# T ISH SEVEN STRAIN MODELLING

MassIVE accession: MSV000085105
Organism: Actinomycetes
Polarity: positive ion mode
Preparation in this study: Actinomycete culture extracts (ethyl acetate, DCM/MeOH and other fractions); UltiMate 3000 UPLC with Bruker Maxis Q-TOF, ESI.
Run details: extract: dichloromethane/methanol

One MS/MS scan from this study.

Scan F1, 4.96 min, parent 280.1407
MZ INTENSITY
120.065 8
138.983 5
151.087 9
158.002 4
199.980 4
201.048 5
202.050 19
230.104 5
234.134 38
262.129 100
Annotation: Ion formula probably C12H18N5O3+. Confidence 0.57.
Peaks: 262.129 = C12H16N5O2+ (H2O lost); 234.134 = C11H16N5O+ (CH2O2 lost); 230.104 = C11H12N5O+ (CH6O2 lost); 151.087 = C8H11N2O+ (C4H7N3O2 lost); 120.065 = C4H10NO3+ (C8H8N4 lost)
